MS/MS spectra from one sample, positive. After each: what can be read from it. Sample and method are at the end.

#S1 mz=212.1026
109.076 999 C6H9N2+
153.065 396 C7H9N2O2+ (piece *C(Cc1cncn1C)C(=O)O)
96.068 382
95.060 205 C5H7N2+ (piece *Cc1cncn1C)
212.102 136 C9H14N3O3+ precursor
170.092 109 C7H12N3O2+ (C2H2O lost)
124.087 108 C6H10N3+ (C3H4O3 lost)
168.112 92 C8H14N3O+ (CO2 lost)
126.103 88 C6H12N3+ (C3H2O3 lost)
166.097 85 C8H12N3O+ (CH2O2 lost)
135.055 80 C7H7N2O+ (C2H7NO2 lost)
107.060 51 C6H7N2+
97.075 48
125.072 46 C6H9N2O+ (C3H5NO2 lost)
110.078 38
194.092 21
150.105 20
83.061 18
154.069 17
68.049 15
82.067 13
81.044 11
ID: [M+H]+ of C9H13N3O3, probably N-Acetyl-3-methylhistidine, CC(=O)NC(Cc1cncn1C)C(=O)O. Class: Carboxylic acids and derivatives. Estimated probability 0.78. Retention 0.2 min.
Ranked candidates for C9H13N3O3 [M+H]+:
- N-Acetyl-3-methylhistidine, CC(=O)NC(Cc1cncn1C)C(=O)O, p=78%
- N-Acetyl-1-methyl-histidine, CC(=O)NC(Cc1cn(C)cn1)C(=O)O, p=3%
- something else, p=19%

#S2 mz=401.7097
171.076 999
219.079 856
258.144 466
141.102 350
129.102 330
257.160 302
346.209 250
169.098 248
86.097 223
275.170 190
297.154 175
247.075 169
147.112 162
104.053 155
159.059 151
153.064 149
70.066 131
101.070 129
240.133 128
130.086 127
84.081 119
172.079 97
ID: By mass alone: 171.076 C7H11N2O3+, 147.112 C6H15N2O2+, 129.102 C6H13N2O+, 101.070 C4H9N2O+, 84.081 C5H10N+, 70.066 C4H8N+. No confident formula. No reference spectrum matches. Retention 3.0 min.

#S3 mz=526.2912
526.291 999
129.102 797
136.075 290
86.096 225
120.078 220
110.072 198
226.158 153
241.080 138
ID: By mass alone: 136.075 C8H10NO+, 129.102 C6H13N2O+, 86.096 C5H12N+. Often a marker: 136.075 (tyrosine immonium), 86.096 (leucine or isoleucine immonium); isomers are possible. No confident formula. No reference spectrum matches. Retention 3.7 min.

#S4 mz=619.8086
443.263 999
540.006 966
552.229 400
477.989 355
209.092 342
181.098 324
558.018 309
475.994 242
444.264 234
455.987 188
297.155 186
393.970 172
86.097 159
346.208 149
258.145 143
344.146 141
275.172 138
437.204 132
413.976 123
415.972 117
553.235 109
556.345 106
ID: By mass alone: 86.097 C5H12N+. Often a marker: 86.097 (leucine or isoleucine immonium); isomers are possible. No confident formula. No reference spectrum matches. Retention 4.0 min.

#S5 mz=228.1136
143.072 999 C10H9N+•
158.098 231
228.113 159 C13H14N3O+ precursor
155.051 155
117.070 98 C9H9+
144.077 69
115.053 66
129.069 47 C10H9+ (C3H5N3O lost)
186.096 37
156.078 28
157.087 27
145.066 26
159.096 24
91.054 23
212.082 23
128.063 23
184.086 21
183.095 20
168.069 19
156.054 17
213.091 15
116.060 15
ID: Best ion formula, uncertain: C13H14N3O+. The call may need more than this one scan. Estimated probability 0.75. Retention 4.1 min.

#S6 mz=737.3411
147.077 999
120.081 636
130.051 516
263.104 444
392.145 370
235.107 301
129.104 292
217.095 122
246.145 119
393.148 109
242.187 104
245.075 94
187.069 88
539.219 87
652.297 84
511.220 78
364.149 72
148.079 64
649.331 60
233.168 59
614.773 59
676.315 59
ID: By mass alone: 120.081 C8H10N+. Often a marker: 120.081 (phenylalanine immonium); isomers are possible. No confident formula. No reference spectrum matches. Retention 4.5 min.

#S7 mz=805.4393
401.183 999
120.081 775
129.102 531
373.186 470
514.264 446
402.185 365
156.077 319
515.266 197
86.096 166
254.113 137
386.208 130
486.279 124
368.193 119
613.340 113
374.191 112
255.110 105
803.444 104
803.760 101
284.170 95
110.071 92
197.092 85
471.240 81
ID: By mass alone: 129.102 C6H13N2O+, 120.081 C8H10N+, 110.071 C5H8N3+, 86.096 C5H12N+. Often a marker: 120.081 (phenylalanine immonium), 86.096 (leucine or isoleucine immonium); isomers are possible. No confident formula. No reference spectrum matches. Retention 4.8 min.

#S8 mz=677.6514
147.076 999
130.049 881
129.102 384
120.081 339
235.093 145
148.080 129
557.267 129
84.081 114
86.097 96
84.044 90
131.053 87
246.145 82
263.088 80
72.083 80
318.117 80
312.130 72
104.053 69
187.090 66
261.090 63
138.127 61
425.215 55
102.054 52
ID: By mass alone: 147.076 C5H11N2O3+, 130.049 C5H8NO3+, 129.102 C6H13N2O+, 120.081 C8H10N+, 86.097 C5H12N+, 84.044 C4H6NO+. Often a marker: 120.081 (phenylalanine immonium); isomers are possible. No confident formula. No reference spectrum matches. Retention 5.0 min.

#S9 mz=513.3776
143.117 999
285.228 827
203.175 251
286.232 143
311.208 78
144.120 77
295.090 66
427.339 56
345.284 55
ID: By mass alone: 143.117 C7H15N2O+. Formula candidates: C25H49N6O5+ (78% of fragment height). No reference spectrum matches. Retention 5.7 min.

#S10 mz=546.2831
361.274 999 C23H37O3+
173.020 396 C3H10O6P+
362.278 369
287.237 280 C20H31O+
203.180 241 C15H23+
98.984 200 H4O4P+
88.040 183
119.085 174 C9H11+
269.227 169 C20H29+
189.163 136 C14H21+
374.267 127 C23H36NO3+
129.054 119 C6H9O3+
133.101 117 C10H13+
457.233 113 C23H38O7P+ (C3H7NO2 lost)
131.083 111
171.116 105 C13H15+
175.148 99 C13H19+
155.007 96
185.134 91
375.273 89 C20H39O6+
161.134 87
147.115 84
ID: Tentatively the lipid LPS 20:4 (C26H44NO9P, [M+H]+). Estimated probability 0.57. Retention 6.7 min.

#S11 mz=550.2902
507.248 999 C25H41NaO7P+ (C2H5N lost)
508.251 318
184.073 296
489.235 141 C25H39NaO6P+ (C2H7NO lost)
550.287 121 C27H46NNaO7P+ precursor
387.288 91
195.003 85 C3H9NaO6P+
120.965 82
427.288 66
547.352 49
509.259 49
104.107 44 C5H14NO+
490.239 43
409.273 42
185.077 38
145.999 36
428.284 34
388.294 28
176.985 27
186.076 24
523.216 23
505.208 23
ID: Probably LPE 22:5, C27H46NO7P, as [M+Na]+. Estimated probability 0.80. Retention 7.1 min.

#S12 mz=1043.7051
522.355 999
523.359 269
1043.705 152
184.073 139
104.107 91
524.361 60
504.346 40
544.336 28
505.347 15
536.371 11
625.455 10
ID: The ion is C52H105N2O14P2+. Much of the strong signal is not assigned to this ion. Retention 7.2 min.

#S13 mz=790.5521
227.200 999 C14H27O2+
228.204 140
133.086 90 C6H13O3+
790.549 83 C38H80NO15+ precursor
177.111 32
773.526 29
89.059 29
271.229 26
359.279 17
229.207 15
221.144 14
774.526 12
134.087 11
ID: Likely CCCCCCCCCCCC(=O)OCCOCCOCCOCCOCCOCCOCCOCCOCCOCCOCCOCCOCCO or a close isomer (C38H76O15, [M+NH4]+). Estimated probability 0.74. Retention 7.5 min.
Ranked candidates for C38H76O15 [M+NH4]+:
- CCCCCCCCCCCC(=O)OCCOCCOCCOCCOCCOCCOCCOCCOCCOCCOCCOCCOCCO, p=74%
- something else, p=26%

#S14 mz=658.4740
227.200 999 C14H27O2+
228.204 169
133.085 53 C6H13O3+
89.060 24
658.474 22 C32H68NO12+ precursor
177.112 20
641.448 17
229.205 12
271.225 11
ID: Likely CCCCCCCCCCCC(=O)OCCOCCOCCOCCOCCOCCOCCOCCOCCOCCO or a close isomer (C32H64O12, [M+NH4]+). Class: Fatty Acyls. Estimated probability 0.75. Retention 7.5 min.
Ranked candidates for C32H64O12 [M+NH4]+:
- CCCCCCCCCCCC(=O)OCCOCCOCCOCCOCCOCCOCCOCCOCCOCCO, p=75%
- something else, p=25%

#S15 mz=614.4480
227.200 999 C14H27O2+
228.204 168
133.086 38
89.060 21
177.112 17
614.444 14 C30H64NO11+ precursor
229.207 13
597.421 13
ID: Likely CCCCCCCCCCCC(=O)OCCOCCOCCOCCOCCOCCOCCOCCOCCO or a close isomer (C30H60O11, [M+NH4]+). Class: Fatty Acyls. Estimated probability 0.72. Retention 7.5 min.
Ranked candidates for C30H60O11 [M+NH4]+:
- CCCCCCCCCCCC(=O)OCCOCCOCCOCCOCCOCCOCCOCCOCCO, p=72%
- something else, p=28%

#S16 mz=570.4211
227.201 999 C14H27O2+
228.204 156
133.086 28
89.059 13
229.205 13
177.113 12
553.393 10
ID: Likely CCCCCCCCCCCC(=O)OCCOCCOCCOCCOCCOCCOCCOCCO or a close isomer (C28H56O10, [M+NH4]+). Class: Fatty Acyls. Estimated probability 0.76. Retention 7.5 min.
Ranked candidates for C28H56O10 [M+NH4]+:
- CCCCCCCCCCCC(=O)OCCOCCOCCOCCOCCOCCOCCOCCO, p=76%
- something else, p=24%

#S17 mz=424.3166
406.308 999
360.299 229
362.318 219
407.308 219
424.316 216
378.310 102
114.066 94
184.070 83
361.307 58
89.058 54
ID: Losses from the precursor: CH2O2 to 378.310, CH2O2 + H2O to 360.299. No confident formula. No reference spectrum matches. Retention 7.8 min.

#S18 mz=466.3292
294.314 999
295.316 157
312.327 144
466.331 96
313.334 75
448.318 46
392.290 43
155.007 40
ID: Best ion formula, uncertain: C23H49NO6P+. The call may need more than this one scan. Retention 7.8 min.

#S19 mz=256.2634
256.264 999 C16H34NO+ precursor
84.081 224 C5H10N+
238.252 120 C16H32N+ (H2O lost)
69.070 55 C5H9+
83.087 52
88.076 51 C4H10NO+
97.100 48 C7H13+
ID: Likely formula C16H33NO ([M+H]+, ion C16H34NO+). Estimated probability 0.82. Retention 9.2 min.

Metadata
Source given for the study: food metagenome
Mass spectrometer: maXis
Preparation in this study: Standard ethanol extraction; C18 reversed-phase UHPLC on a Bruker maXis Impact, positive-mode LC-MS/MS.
Extract: ethanol
Method: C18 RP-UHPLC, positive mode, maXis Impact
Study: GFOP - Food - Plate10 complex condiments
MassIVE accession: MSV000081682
